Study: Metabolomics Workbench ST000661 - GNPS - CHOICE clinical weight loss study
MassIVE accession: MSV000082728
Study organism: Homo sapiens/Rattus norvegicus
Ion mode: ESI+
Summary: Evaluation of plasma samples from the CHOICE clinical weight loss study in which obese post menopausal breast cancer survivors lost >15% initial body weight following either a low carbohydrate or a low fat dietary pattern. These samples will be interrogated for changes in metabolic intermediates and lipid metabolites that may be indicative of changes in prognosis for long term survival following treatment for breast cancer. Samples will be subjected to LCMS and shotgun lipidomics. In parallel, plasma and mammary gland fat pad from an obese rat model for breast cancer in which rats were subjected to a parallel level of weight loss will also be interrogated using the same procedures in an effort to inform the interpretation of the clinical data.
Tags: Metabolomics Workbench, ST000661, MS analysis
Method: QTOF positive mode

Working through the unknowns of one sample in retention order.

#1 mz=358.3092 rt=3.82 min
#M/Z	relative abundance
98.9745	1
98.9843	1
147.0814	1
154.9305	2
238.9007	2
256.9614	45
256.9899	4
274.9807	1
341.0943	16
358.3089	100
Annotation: Ion formula probably C22H41NNaO+. Another ion of the same compound would help confirm this.

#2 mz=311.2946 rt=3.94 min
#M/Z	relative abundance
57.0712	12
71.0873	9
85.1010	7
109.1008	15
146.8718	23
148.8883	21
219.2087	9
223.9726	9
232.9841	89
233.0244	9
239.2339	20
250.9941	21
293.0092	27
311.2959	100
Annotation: Ion formula probably C20H39O2+. This scan alone may not settle the call. Much of the strong signal is not assigned to this ion.

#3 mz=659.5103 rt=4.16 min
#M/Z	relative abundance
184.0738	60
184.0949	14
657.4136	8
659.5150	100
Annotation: C36H72N2O6P+; most likely C36H71N2O6P as [M+H]+. No structure assigned. Likely class: Sphingolipids.
Annotated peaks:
- 659.5150 C36H72N2O6P+ precursor
- 184.0738 C5H15NO4P+

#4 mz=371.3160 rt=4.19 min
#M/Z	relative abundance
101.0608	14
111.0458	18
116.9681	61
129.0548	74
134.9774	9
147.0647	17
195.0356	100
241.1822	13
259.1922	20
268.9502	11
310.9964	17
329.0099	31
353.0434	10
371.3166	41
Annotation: Ion formula C22H43O4+; adduct and structure open.

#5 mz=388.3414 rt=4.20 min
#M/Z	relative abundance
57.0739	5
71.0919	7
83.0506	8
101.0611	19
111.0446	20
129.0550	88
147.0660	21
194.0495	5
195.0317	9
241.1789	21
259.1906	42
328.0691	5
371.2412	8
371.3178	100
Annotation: Likely Di(2-ethylhexyl) adipate, CCCCC(CC)COC(=O)CCCCC(=O)OCC(CC)CCCC (C22H42O4, [M+NH4]+). Likely class: Fatty Acyls.
Annotated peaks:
- 371.3178 C22H43O4+ (loss of NH3)
- 259.1906 C14H27O4+ from *OC(=O)CCCCC(=O)OCC(CC)CCCC
- 147.0660 C6H11O4+
- 129.0550 C6H9O3+
- 111.0446 C6H7O2+
Structure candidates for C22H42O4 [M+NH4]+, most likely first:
- Di(2-ethylhexyl) adipate, CCCCC(CC)COC(=O)CCCCC(=O)OCC(CC)CCCC 84%
- Dioctyl adipate, CCCCCCCCOC(=O)CCCCC(=O)OCCCCCCCC 7%
- something else 9%

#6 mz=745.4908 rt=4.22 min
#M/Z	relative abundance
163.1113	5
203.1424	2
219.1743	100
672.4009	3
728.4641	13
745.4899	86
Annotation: Tentatively CC(C)(C)c1cc(Cn2c(=O)n(Cc3cc(C(C)(C)C)c(O)c(C(C)(C)C)c3)c(=O)n(Cc3cc(C(C)(C)C)c(O)c(C(C)(C)C)c3)c2=O)ccc1O (C44H61N3O6, [M+NH4]+). Likely class: Benzene and substituted derivatives.
Annotated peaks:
- 745.4899 C44H65N4O6+ precursor
- 728.4641 C44H62N3O6+ (loss of NH3)
- 219.1743 C15H23O+
- 163.1113 C11H15O+
Structure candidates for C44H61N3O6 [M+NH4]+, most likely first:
- CC(C)(C)c1cc(Cn2c(=O)n(Cc3cc(C(C)(C)C)c(O)c(C(C)(C)C)c3)c(=O)n(Cc3cc(C(C)(C)C)c(O)c(C(C)(C)C)c3)c2=O)ccc1O 67%
- something else 33%

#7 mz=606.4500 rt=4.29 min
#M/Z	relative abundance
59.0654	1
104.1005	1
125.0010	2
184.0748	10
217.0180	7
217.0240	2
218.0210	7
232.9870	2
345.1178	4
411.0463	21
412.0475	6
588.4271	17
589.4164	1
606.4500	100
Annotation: Ion formula C32H65NO7P+; adduct and structure open.

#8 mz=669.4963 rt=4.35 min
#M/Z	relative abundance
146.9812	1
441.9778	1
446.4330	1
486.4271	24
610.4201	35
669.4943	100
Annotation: A weak lead: SM 30:1;O2, C35H71N2O6P, [M+Na]+.
Annotated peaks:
- 669.4943 C35H71N2NaO6P+ precursor
- 610.4201 C32H62NNaO6P+ (loss of C3H9N)
- 486.4271 C30H57NNaO2+

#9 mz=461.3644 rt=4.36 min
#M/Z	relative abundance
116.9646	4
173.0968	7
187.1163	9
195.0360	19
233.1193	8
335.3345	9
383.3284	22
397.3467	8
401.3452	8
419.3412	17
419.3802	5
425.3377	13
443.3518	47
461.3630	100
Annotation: Ion formula probably C29H49O4+. This scan alone may not settle the call.

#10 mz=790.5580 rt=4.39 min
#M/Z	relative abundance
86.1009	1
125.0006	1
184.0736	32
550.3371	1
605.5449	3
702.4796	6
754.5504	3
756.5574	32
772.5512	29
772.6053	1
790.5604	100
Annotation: Ion formula probably C42H81NO10P+.
Annotated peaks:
- 790.5604 C42H81NO10P+ precursor
- 772.5512 C42H79NO9P+ (loss of H2O)
- 184.0736 C5H15NO4P+

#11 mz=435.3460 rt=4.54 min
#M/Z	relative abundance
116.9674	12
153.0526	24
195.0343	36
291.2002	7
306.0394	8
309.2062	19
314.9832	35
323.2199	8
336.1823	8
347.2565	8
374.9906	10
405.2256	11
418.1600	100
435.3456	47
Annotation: Ion formula probably C27H47O4+. This scan alone may not settle the call. Much of the strong signal is not assigned to this ion.

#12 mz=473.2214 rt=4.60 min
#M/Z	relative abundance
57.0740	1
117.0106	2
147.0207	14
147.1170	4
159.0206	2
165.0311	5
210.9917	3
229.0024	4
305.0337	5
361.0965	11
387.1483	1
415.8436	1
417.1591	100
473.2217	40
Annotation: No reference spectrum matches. Candidate ion formulas, none certain: C23H39O6P2+ 0.40. Losses from the precursor: C4H8 to 417.1591.

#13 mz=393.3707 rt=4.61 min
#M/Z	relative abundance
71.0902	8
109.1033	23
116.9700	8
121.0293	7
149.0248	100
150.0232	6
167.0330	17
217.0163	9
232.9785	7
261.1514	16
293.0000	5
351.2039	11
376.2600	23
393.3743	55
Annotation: Ion formula probably C26H49O2+. This scan alone may not settle the call. Much of the strong signal is not assigned to this ion.

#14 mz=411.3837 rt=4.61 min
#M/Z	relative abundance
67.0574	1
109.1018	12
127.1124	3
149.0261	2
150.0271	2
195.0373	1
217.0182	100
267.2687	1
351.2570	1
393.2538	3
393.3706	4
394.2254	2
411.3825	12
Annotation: Ion formula probably C26H51O3+. Another ion of the same compound would help confirm this. Much of the strong signal is not assigned to this ion.

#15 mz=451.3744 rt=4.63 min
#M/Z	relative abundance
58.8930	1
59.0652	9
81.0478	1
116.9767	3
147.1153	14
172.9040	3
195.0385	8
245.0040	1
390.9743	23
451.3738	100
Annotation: Ion formula probably C26H52NaO4+. Another ion of the same compound would help confirm this.
